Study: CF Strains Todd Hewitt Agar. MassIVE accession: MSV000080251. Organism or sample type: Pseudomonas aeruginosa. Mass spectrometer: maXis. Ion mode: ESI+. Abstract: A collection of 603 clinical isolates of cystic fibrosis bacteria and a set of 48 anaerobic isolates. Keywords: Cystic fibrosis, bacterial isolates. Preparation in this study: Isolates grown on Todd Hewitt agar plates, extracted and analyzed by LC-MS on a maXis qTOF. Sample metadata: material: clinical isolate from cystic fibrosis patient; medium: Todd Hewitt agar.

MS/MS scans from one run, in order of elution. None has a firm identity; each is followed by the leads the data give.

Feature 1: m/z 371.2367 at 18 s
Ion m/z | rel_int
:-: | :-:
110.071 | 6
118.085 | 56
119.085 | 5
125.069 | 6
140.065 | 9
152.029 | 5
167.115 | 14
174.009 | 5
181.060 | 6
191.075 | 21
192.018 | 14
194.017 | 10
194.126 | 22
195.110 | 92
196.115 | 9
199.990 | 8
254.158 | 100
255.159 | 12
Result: Small ions: 119.085 C9H11+, 118.085 C5H12NO2+. No confident formula. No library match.

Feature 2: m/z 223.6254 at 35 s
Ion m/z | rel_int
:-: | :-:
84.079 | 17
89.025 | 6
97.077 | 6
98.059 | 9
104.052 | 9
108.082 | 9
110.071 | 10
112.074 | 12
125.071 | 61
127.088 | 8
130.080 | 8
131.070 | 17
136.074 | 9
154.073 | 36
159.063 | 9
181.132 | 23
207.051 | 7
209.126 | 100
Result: No confident formula. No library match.

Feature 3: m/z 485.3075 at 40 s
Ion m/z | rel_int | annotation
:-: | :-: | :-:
86.094 | 14 | 
101.067 | 18 | 
118.089 | 9 | 
124.074 | 16 | 
131.113 | 13 | 
189.175 | 10 | 
208.097 | 15 | C11H14NO3+
218.977 | 9 | 
225.125 | 12 | 
229.120 | 9 | 
237.130 | 13 | C6H17N6O4+
240.097 | 12 | C10H14N3O4+
242.151 | 21 | 
244.122 | 10 | 
244.164 | 100 | C11H22N3O3+
285.047 | 12 | 
303.168 | 10 | 
355.195 | 18 | C16H27N4O5+
Result: Tentative composition C22H41N6O6+. This spectrum alone may not be enough to confirm it.

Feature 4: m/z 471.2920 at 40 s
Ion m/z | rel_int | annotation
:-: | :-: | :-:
84.083 | 12 | 
125.028 | 9 | 
129.100 | 25 | 
130.047 | 11 | 
134.073 | 8 | 
137.048 | 11 | 
147.076 | 24 | C5H11N2O3+
148.060 | 10 | C5H10NO4+
175.115 | 8 | 
209.127 | 12 | C11H17N2O2+
226.154 | 11 | C11H20N3O2+
227.099 | 11 | C5H15N4O6+
228.168 | 13 | 
244.127 | 100 | 
245.133 | 15 | 
261.145 | 12 | C11H21N2O5+
343.202 | 9 | 
344.122 | 8 | 
Result: Tentative composition C21H39N6O6+.

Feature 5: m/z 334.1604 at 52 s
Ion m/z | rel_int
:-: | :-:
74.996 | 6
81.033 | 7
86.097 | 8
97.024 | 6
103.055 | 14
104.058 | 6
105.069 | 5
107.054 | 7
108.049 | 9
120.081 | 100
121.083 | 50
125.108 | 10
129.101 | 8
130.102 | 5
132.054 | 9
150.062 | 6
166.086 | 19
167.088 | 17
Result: Small ions: 125.108 C7H13N2+, 120.081 C8H10N+, 105.069 C8H9+, 86.097 C5H12N+. Candidate ion formulas, none certain: C13H24N3O7+ (73% of fragment height). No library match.

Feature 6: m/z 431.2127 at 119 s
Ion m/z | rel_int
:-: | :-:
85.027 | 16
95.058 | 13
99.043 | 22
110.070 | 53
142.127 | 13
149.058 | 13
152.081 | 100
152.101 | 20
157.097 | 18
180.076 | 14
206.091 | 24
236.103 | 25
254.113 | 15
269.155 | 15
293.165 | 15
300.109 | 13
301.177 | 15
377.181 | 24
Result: Neutral losses: 3 H2O to 377.181. No confident formula. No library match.

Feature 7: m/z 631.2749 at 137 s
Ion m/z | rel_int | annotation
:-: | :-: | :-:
115.089 | 11 | 
125.115 | 10 | 
166.050 | 30 | C8H8NO3+
187.108 | 16 | C8H15N2O3+
199.105 | 28 | C4H15N4O5+
209.089 | 13 | 
240.130 | 13 | C6H18N5O5+
244.127 | 13 | 
245.094 | 12 | 
263.105 | 100 | 
264.109 | 11 | 
265.098 | 13 | 
351.166 | 20 | 
369.184 | 18 | 
466.225 | 14 | 
567.286 | 17 | 
568.267 | 12 | 
631.274 | 40 | C26H43N6O10S+ (precursor)
Result: Likely formula C26H42N6O10S ([M+H]+, ion C26H43N6O10S+). This scan alone may not settle the call.
Possible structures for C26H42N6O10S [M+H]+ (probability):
CS(=O)CCC(NC(=O)C1CCCN1C(=O)C(CCC(=O)O)NC(=O)C(CCCCN)NC(=O)C1CCC(=O)N1)C(=O)O (in silico), p=0.14
other, p=0.86

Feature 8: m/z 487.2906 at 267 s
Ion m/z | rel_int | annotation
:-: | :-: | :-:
98.096 | 23 | C6H12N+
110.072 | 26 | C5H8N3+
132.081 | 24 | C9H10N+
133.084 | 26 | 
169.133 | 20 | C9H17N2O+
188.142 | 75 | C13H18N+
215.135 | 99 | 
216.140 | 26 | 
229.134 | 67 | C14H17N2O+
230.120 | 21 | 
245.163 | 49 | C15H21N2O+
251.127 | 17 | 
272.159 | 21 | C12H22N3O4+
273.159 | 56 | C16H21N2O2+
274.162 | 18 | 
298.194 | 17 | 
374.203 | 100 | C20H28N3O4+
392.239 | 20 | C22H34NO5+ (C4H5N3 lost)
Result: Likely formula C26H38N4O5 ([M+H]+, ion C26H39N4O5+). This scan alone may not settle the call.

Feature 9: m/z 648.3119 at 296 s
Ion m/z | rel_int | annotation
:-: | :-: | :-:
84.042 | 14 | C2H7NNaO+
102.065 | 15 | C3H8N3O+
144.079 | 14 | C10H10N+
183.150 | 19 | 
214.121 | 14 | 
229.151 | 14 | C9H22N2NaO3+
230.119 | 27 | 
232.130 | 18 | 
304.208 | 16 | 
330.207 | 15 | 
376.174 | 15 | 
406.152 | 16 | 
505.250 | 18 | 
533.246 | 18 | 
551.258 | 18 | 
551.332 | 15 | C30H43N6O4+ (CNNaO3 lost)
552.261 | 23 | 
648.314 | 100 | C31H43N7NaO7+ (precursor)
Result: Tentative composition C31H43N7NaO7+. Another ion of the same compound would help confirm this.

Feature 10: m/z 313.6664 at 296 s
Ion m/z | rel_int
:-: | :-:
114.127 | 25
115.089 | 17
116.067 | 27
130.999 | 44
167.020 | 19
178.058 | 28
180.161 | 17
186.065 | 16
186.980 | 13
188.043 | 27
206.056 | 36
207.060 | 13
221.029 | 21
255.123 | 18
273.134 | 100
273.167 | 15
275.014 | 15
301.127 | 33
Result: No confident formula. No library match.

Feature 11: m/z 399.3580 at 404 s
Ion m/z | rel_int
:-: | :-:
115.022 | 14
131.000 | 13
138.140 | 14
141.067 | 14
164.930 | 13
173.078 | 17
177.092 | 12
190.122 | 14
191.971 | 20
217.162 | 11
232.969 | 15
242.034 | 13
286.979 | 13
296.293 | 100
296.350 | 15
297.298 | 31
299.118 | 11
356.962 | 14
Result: Likely formula C23H46N2O3 ([M+H]+, ion C23H47N2O3+). Much of the strong signal is not assigned to this ion.

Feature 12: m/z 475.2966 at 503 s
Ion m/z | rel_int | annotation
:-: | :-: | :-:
76.936 | 7 | 
103.864 | 6 | 
147.114 | 7 | 
151.114 | 6 | 
152.056 | 6 | 
174.136 | 7 | 
189.068 | 8 | 
220.973 | 7 | 
250.076 | 6 | 
251.046 | 100 | C12H12O4P+
252.046 | 10 | 
307.110 | 44 | C16H20O4P+
307.176 | 7 | 
308.108 | 21 | 
363.173 | 46 | C20H28O4P+
364.170 | 17 | 
365.177 | 8 | 
419.232 | 14 | C24H36O4P+ (C4H8 lost)
Result: Tentative composition C28H44O4P+. Class: Organic phosphoric acids and derivatives.
Possible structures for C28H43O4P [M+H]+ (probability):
CC(C)(C)CC(C)(C)c1ccc(OP(=O)(O)Oc2ccc(C(C)(C)CC(C)(C)C)cc2)cc1, p=0.19
bis(4-tert-butylphenyl) 2-ethylhexyl phosphate, CCCCC(CC)COP(=O)(Oc1ccc(C(C)(C)C)cc1)Oc1ccc(C(C)(C)C)cc1, p=0.19
bis(2,4-ditert-butylphenyl) hydrogen phosphate, CC(C)(C)c1ccc(OP(=O)(O)Oc2ccc(C(C)(C)C)cc2C(C)(C)C)c(C(C)(C)C)c1, p=0.05
other, p=0.57

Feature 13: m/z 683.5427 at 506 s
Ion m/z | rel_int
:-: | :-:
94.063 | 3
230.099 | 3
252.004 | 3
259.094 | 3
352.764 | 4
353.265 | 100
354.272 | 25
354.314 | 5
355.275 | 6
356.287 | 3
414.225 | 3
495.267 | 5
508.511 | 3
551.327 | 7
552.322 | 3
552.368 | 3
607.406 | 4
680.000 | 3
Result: Ion formula C38H76NaO8+; adduct and structure open. This scan alone may not settle the call.

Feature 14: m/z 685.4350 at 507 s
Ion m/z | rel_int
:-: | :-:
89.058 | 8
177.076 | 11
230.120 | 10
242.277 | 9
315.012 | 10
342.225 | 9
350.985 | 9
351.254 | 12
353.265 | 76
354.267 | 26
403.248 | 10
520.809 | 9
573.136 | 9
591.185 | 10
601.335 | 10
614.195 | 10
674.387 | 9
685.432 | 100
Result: Ion formula C42H63NaO4P+; adduct and structure open. Another ion of the same compound would help confirm this.

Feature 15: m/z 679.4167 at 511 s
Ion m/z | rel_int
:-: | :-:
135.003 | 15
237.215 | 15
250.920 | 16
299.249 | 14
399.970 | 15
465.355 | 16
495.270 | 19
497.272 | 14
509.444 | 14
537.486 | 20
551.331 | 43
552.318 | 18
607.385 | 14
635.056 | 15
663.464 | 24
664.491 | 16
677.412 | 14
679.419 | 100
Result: Tentative composition C39H60NaO8+. Another ion of the same compound would help confirm this. Much of the strong signal is not assigned to this ion.

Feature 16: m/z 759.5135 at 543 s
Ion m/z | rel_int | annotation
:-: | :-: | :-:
109.101 | 14 | C8H13+
115.039 | 14 | C5H7O3+
125.128 | 16 | 
193.016 | 13 | 
195.002 | 100 | C3H9NaO6P+
197.005 | 15 | 
199.171 | 14 | 
284.818 | 12 | 
347.781 | 12 | 
353.268 | 13 | 
369.307 | 12 | 
490.780 | 11 | 
536.913 | 13 | 
565.515 | 20 | 
566.518 | 20 | 
569.523 | 13 | C37H70NaO2+
572.012 | 11 | 
759.508 | 34 | C39H77NaO10P+ (precursor)
Result: Tentative composition C39H77NaO10P+.

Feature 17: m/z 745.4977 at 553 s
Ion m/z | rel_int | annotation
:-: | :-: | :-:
130.858 | 8 | 
130.895 | 8 | 
151.161 | 11 | 
154.837 | 9 | 
194.891 | 8 | 
195.001 | 100 | C3H9NaO6P+
312.308 | 10 | 
365.825 | 9 | 
373.246 | 8 | 
390.862 | 8 | 
427.318 | 10 | C21H48O6P+
551.511 | 13 | 
553.517 | 10 | C35H69O4+
573.503 | 14 | 
574.483 | 10 | 
591.500 | 8 | C37H67O5+
685.431 | 9 | 
745.501 | 28 | 
Result: Tentative composition C38H75NaO10P+.

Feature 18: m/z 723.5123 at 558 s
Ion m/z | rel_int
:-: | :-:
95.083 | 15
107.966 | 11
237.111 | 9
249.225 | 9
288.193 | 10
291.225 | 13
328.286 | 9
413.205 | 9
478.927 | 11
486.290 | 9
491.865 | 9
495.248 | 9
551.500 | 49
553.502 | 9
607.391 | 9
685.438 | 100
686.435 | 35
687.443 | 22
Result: Tentative composition C38H76O10P+. Another ion of the same compound would help confirm this. Much of the strong signal is not assigned to this ion.

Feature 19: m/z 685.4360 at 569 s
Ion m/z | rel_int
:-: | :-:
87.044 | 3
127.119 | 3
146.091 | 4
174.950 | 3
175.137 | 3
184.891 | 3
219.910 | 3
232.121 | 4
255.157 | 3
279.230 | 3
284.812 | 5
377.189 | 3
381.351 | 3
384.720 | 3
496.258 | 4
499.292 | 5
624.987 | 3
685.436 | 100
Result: Ion formula C42H63NaO4P+; adduct and structure open. Another ion of the same compound would help confirm this.

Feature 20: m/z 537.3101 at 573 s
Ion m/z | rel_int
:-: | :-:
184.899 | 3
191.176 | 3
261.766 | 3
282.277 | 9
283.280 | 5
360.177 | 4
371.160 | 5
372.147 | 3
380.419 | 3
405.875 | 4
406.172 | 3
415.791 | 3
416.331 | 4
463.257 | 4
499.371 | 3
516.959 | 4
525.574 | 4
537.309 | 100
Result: Tentative composition C31H47NaO4P+. Another ion of the same compound would help confirm this.

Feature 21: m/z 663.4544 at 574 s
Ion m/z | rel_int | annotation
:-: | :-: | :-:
87.046 | 8 | 
95.083 | 8 | 
165.163 | 9 | C12H21+
311.307 | 8 | 
359.903 | 8 | 
383.134 | 14 | 
439.203 | 8 | C26H32O4P+
440.227 | 14 | 
495.264 | 100 | C30H40O4P+
496.215 | 8 | 
496.270 | 14 | 
497.275 | 8 | 
524.478 | 19 | 
551.327 | 52 | C34H48O4P+
552.336 | 14 | 
607.391 | 36 | C38H56O4P+ (C4H8 lost)
608.388 | 12 | 
663.457 | 9 | C42H64O4P+ (precursor)
Result: Tentatively Tris(2,4-di-tert-butylphenyl)phosphate, CC(C)(C)c1ccc(OP(=O)(Oc2ccc(C(C)(C)C)cc2C(C)(C)C)Oc2ccc(C(C)(C)C)cc2C(C)(C)C)c(C(C)(C)C)c1 or a related isomer (C42H63O4P, [M+H]+). Class: Organic phosphoric acids and derivatives.
Possible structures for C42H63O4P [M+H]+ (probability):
Tris(2,4-di-tert-butylphenyl)phosphate, CC(C)(C)c1ccc(OP(=O)(Oc2ccc(C(C)(C)C)cc2C(C)(C)C)Oc2ccc(C(C)(C)C)cc2C(C)(C)C)c(C(C)(C)C)c1, p=0.43
tris(2,6-ditert-butylphenyl) phosphate, CC(C)(C)c1cccc(C(C)(C)C)c1OP(=O)(Oc1c(C(C)(C)C)cccc1C(C)(C)C)Oc1c(C(C)(C)C)cccc1C(C)(C)C, p=0.09
tris(2,5-ditert-butylphenyl) phosphate, CC(C)(C)c1ccc(C(C)(C)C)c(OP(=O)(Oc2cc(C(C)(C)C)ccc2C(C)(C)C)Oc2cc(C(C)(C)C)ccc2C(C)(C)C)c1, p=0.03
tris(2,3-ditert-butylphenyl) phosphate, CC(C)(C)c1cccc(OP(=O)(Oc2cccc(C(C)(C)C)c2C(C)(C)C)Oc2cccc(C(C)(C)C)c2C(C)(C)C)c1C(C)(C)C, p=0.03
other, p=0.42

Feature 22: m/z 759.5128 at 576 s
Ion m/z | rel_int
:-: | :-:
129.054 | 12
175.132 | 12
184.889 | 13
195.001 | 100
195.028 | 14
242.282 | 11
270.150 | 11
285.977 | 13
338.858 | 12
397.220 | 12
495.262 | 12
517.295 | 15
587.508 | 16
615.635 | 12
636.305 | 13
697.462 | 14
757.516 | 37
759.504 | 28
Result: Tentative composition C39H77NaO10P+. This scan alone may not settle the call.

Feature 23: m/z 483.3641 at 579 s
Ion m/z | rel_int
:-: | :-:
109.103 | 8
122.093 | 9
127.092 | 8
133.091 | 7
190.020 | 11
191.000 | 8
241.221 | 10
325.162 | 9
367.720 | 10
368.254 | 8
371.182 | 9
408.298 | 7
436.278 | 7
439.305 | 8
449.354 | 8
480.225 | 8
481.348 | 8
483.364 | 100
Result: Tentative composition C26H52NaO6+. Another ion of the same compound would help confirm this.

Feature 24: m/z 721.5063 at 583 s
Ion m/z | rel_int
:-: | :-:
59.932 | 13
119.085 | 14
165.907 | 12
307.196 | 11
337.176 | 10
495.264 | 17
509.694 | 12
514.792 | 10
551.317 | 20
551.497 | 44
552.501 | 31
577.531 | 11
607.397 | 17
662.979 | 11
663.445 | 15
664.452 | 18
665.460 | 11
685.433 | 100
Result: Tentative composition C44H70N2O4P+. Another ion of the same compound would help confirm this.

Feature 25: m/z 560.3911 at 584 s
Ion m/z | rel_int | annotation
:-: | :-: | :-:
162.123 | 10 | 
180.144 | 6 | 
190.120 | 9 | C10H17NNaO+
197.076 | 7 | C8H14NaO4+
208.133 | 12 | C12H18NO2+
218.121 | 7 | 
236.127 | 19 | 
252.120 | 7 | C11H19NNaO4+
254.139 | 11 | C13H20NO4+
274.101 | 7 | 
305.172 | 9 | 
388.246 | 10 | C21H35NNaO4+
448.265 | 15 | C23H39NNaO6+
449.271 | 7 | 
500.364 | 31 | 
501.379 | 25 | 
558.377 | 13 | 
560.388 | 100 | C31H55NNaO6+ (precursor)
Result: Likely formula C31H55NO6 ([M+Na]+, ion C31H55NNaO6+). This scan alone may not settle the call.
